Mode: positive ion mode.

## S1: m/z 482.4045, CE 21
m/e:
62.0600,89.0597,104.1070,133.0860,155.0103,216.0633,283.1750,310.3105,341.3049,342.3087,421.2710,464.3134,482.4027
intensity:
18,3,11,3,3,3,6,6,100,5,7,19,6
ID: Best ion formula, uncertain: C25H56NO7+. A better scan would help confirm this. The spectrum may be mixed. RT 5.1 min.

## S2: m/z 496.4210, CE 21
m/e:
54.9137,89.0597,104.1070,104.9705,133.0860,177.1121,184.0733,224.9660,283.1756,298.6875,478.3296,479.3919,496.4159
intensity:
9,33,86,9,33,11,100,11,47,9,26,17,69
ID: Not annotated. The spectrum may be mixed. RT 5.1 min.

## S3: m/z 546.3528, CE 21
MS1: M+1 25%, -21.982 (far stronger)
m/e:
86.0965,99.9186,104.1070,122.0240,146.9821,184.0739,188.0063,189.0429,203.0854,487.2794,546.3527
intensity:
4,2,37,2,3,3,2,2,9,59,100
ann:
C5H12N+,-,C5H14NO+,-,C2H5NaO4P+,-,-,-,-,C23H45NaO7P+,precursor
ID: A weak lead: LPC 18:0, C26H54NO7P, [M+Na]+. RT 5.1 min.

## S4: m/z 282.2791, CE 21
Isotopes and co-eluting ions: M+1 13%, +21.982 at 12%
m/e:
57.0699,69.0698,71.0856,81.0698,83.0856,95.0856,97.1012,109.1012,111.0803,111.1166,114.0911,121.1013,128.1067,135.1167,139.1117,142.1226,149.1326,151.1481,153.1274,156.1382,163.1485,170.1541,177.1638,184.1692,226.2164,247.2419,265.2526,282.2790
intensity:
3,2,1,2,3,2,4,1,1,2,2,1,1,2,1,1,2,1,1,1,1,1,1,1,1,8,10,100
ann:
C4H9+,C5H9+,C5H11+,C6H9+,C6H11+,C7H11+,C7H13+,C8H13+,C7H11O+,C8H15+,C6H12NO+,C9H13+,C7H14NO+,C10H15+,C9H15O+,C8H16NO+,C11H17+,C11H19+,C10H17O+,C9H18NO+,-,C10H20NO+,-,C11H22NO+,C14H28NO+,C18H31+,C18H33O+,precursor
ID: A weak lead: FA 18:1 amide, C18H35NO, [M+H]+. RT 5.2 min.

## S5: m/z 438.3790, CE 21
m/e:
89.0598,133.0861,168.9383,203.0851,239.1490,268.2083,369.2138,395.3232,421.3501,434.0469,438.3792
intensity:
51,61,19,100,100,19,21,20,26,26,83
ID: Likely formula C23H48O6 ([M+NH4]+, ion C23H52NO6+). RT 5.2 min.

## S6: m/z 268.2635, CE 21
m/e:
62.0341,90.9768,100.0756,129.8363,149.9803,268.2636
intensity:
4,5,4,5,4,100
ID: Ion formula C17H34NO+; adduct and structure open. A better scan would help confirm this. RT 5.2 min.

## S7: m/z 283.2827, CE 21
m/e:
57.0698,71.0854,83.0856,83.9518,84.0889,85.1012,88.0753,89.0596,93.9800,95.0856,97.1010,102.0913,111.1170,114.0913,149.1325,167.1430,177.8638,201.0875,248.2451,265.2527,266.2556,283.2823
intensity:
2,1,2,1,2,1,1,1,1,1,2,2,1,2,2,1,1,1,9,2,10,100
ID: Ion formula C18H36NO+; adduct and structure open. The selected precursor is its M+1 isotope peak. The spectrum may be mixed. RT 5.2 min.

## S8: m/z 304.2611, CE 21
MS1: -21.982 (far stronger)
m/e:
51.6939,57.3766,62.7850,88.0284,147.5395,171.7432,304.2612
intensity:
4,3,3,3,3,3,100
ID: Ion formula C18H35NNaO+; adduct and structure open. Another ion of the same compound would help confirm this. RT 5.2 min.

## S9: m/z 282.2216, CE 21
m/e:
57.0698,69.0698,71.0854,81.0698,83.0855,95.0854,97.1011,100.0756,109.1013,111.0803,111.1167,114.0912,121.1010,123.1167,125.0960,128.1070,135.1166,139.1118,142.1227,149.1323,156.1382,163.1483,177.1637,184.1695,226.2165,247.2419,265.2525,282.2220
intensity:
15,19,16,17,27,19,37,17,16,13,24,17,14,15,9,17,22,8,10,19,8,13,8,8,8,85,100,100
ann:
C4H9+,C5H9+,C5H11+,C6H9+,C6H11+,C7H11+,C7H13+,-,C8H13+,-,C8H15+,-,C9H13+,C9H15+,-,-,C10H15+,-,-,C11H17+,-,C12H19+,C13H21+,-,-,-,-,precursor
ID: Best ion formula, uncertain: C20H28N+. The call may need more than this one scan. The spectrum may be mixed. RT 5.2 min.

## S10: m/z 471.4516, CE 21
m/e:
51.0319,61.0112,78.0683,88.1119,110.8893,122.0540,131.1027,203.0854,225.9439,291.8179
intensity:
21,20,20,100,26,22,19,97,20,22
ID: Formula candidates: C28H59N2O3+ (35% of fragment height). RT 5.2 min.

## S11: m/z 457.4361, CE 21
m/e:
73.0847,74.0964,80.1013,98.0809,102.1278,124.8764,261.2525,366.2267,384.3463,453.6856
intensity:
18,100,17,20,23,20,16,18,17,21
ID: Formula candidates: C27H57N2O3+ (39% of fragment height). RT 5.2 min.

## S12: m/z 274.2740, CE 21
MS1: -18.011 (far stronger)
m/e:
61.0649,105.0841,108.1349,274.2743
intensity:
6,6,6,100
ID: Ion formula C16H36NO2+; adduct and structure open. RT 5.2 min.

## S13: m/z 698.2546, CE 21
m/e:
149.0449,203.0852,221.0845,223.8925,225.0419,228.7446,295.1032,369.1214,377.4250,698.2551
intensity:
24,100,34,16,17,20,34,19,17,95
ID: Reads as siloxane background ion. A better scan would help confirm this. RT 5.3 min.

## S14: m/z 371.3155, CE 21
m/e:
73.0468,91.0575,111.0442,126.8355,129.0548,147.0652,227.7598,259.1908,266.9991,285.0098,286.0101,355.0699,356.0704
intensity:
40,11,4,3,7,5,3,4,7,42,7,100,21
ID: Reads as siloxane background ion. The spectrum may be mixed. RT 5.3 min.

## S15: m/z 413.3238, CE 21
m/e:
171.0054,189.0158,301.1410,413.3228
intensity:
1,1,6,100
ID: Best ion formula, uncertain: C22H46NaO5+. Another ion of the same compound would help confirm this. The spectrum may be mixed. RT 5.3 min.

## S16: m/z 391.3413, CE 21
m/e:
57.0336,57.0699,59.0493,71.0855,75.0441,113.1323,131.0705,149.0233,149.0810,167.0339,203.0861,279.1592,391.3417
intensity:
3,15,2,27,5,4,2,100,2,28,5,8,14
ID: Best ion formula, uncertain: C22H47O5+. The spectrum may be mixed. RT 5.3 min.

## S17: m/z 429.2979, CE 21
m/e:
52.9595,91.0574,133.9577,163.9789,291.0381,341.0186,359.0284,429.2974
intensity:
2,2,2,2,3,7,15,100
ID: Reads as siloxane background ion. A better scan would help confirm this. The spectrum may be mixed. RT 5.3 min.

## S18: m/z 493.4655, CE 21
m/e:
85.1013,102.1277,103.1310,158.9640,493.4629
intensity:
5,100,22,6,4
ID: No confident match or formula. The spectrum may be mixed. RT 5.3 min.

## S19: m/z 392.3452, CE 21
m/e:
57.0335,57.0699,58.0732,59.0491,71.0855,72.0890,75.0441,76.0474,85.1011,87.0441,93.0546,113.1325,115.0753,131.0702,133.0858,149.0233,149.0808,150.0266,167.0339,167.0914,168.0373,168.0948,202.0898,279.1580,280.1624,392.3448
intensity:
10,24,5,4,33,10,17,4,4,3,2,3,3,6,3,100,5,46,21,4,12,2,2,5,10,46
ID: Best ion formula, uncertain: C22H47O5+. The selected precursor is its M+1 isotope peak. The spectrum may be mixed. RT 5.3 min.

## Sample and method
Species: Homo sapiens; human cytomegalovirus
MS platform: Thermo Orbitrap Exploris 240
Preparation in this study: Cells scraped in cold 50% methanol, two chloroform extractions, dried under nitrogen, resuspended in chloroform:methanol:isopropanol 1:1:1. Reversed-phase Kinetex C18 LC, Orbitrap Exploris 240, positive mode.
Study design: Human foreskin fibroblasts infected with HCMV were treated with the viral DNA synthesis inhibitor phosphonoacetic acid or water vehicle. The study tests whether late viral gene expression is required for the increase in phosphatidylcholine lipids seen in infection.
This injection: dose: 100 ug/mL; material: cultured primary fibroblast cells; treatment: HCMV infection with phosphonoacetic acid; strain: primary human foreskin fibroblasts (HFF); method: positive mode, reversed phase C18; time: 72 hours post infection
Title: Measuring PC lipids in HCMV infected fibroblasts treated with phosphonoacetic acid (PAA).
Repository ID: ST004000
